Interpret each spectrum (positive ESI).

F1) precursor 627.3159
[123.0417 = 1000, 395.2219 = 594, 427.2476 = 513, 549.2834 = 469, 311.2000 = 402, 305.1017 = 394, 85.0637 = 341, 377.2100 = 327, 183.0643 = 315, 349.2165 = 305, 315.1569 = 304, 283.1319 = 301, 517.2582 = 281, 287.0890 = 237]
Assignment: No confident formula. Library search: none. Observed at 4.9 min.

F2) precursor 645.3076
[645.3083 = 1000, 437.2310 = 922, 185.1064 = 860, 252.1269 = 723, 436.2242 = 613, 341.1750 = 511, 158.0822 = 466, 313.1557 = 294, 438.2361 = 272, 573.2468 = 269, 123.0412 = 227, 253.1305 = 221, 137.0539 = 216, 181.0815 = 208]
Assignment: No confident formula. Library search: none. Observed at 4.9 min.

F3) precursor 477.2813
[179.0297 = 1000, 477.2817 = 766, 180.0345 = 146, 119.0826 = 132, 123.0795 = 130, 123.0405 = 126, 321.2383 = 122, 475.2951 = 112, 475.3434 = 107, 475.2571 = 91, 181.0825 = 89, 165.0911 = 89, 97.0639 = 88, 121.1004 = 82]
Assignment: Fragments with one fitting formula: 123.0795 C8H11O+, 121.1004 C9H13+, 97.0639 C6H9O+. No confident formula. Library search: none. Observed at 5.1 min.

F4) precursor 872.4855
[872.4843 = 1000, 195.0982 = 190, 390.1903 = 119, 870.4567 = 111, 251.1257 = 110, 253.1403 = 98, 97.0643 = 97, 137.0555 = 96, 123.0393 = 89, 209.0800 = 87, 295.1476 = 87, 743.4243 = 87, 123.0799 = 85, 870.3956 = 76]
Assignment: Fragments with one fitting formula: 123.0799 C8H11O+, 97.0643 C6H9O+. No confident formula. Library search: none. Observed at 5.1 min.

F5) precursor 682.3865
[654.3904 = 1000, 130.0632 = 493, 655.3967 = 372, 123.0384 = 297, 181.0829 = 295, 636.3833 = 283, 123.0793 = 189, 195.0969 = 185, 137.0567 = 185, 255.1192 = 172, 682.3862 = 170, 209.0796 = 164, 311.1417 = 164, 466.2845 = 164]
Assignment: Fragments with one fitting formula: 130.0632 C9H8N+, 123.0793 C8H11O+. Commonly read as 130.0632 (indole methylene), though other structures fit. No confident formula. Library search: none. Observed at 5.1 min.

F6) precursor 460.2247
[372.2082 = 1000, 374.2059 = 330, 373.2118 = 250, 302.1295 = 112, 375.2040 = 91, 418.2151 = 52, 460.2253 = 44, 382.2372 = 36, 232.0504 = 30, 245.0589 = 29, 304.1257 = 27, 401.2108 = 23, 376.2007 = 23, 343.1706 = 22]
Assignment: Ranked ion formulas (unconfirmed): C24H34N3O4S+ 0.34. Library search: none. Observed at 5.5 min.

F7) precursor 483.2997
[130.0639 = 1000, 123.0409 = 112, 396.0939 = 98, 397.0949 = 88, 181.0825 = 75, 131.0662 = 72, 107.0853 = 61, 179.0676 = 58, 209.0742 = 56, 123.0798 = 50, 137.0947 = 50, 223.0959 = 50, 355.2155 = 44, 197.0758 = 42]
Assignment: Fragments with one fitting formula: 130.0639 C9H8N+, 123.0798 C8H11O+, 107.0853 C8H11+. Commonly read as 130.0639 (indole methylene), though other structures fit. No confident formula. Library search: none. Observed at 5.6 min.

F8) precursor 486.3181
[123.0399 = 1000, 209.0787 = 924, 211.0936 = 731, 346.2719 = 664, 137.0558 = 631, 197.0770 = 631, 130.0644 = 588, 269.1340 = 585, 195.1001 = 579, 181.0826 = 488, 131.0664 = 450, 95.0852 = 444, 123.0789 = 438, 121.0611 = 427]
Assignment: Fragments with one fitting formula: 130.0644 C9H8N+, 95.0852 C7H11+. Commonly read as 130.0644 (indole methylene), though other structures fit. No confident formula. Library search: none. Observed at 5.7 min.

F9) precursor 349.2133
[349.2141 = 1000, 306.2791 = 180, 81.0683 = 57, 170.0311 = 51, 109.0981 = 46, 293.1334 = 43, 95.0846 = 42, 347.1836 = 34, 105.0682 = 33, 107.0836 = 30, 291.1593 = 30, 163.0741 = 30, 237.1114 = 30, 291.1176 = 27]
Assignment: Fragments with one fitting formula: 105.0682 C8H9+, 95.0846 C7H11+, 81.0683 C6H9+. No confident formula. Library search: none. Observed at 5.8 min.

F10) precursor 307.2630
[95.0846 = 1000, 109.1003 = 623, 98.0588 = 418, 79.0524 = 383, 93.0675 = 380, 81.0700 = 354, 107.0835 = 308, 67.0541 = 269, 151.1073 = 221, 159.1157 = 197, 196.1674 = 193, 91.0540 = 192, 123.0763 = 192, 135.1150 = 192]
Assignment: Ion C20H35O2+, likely [M+H]+ of C20H34O2; structure open. Observed at 5.9 min.

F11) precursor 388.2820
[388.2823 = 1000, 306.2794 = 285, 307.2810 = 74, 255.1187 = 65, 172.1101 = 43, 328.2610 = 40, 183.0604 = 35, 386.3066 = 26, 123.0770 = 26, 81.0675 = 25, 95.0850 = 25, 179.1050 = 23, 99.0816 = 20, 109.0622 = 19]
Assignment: Fragments with one fitting formula: 172.1101 C12H14N+, 95.0850 C7H11+. No confident formula. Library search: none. Observed at 5.9 min.

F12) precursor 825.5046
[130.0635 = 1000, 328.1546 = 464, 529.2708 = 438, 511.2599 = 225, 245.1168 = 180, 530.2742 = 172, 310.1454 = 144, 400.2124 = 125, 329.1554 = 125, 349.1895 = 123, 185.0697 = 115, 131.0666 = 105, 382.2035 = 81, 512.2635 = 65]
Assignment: Fragments with one fitting formula: 130.0635 C9H8N+. Commonly read as 130.0635 (indole methylene), though other structures fit. No confident formula. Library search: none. Observed at 5.9 min.

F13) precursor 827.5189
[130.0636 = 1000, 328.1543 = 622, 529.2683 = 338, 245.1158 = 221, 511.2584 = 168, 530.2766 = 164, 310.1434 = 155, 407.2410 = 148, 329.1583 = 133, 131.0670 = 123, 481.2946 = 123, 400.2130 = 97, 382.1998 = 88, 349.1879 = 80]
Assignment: Ion C50H71N2O8+, likely [2M+H]+ of C25H35NO4; structure open. Another ion of the same compound would help confirm this. (p = 0.80). Observed at 5.9 min.
Peaks: m/z 481.2946 C33H39NO2+• | m/z 349.1879 C22H25N2O2+ | m/z 328.1543 C22H20N2O+• | m/z 310.1434 C22H18N2+• | m/z 245.1158 C15H17O3+ | m/z 130.0636 C9H8N+

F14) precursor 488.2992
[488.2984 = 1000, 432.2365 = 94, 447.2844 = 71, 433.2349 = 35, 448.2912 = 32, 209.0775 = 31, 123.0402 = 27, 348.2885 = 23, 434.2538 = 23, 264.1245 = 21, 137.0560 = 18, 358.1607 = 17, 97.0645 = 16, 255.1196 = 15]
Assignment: Fragments with one fitting formula: 97.0645 C6H9O+. No confident formula. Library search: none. Observed at 6.0 min.

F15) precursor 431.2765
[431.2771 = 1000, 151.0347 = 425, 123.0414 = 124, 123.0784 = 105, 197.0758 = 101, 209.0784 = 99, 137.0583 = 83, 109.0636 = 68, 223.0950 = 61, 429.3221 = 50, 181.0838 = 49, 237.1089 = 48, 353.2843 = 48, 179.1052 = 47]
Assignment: No confident formula. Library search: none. Observed at 6.0 min.

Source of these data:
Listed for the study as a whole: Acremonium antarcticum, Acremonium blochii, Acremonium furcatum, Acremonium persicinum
Acquired on: impact HD
Preparation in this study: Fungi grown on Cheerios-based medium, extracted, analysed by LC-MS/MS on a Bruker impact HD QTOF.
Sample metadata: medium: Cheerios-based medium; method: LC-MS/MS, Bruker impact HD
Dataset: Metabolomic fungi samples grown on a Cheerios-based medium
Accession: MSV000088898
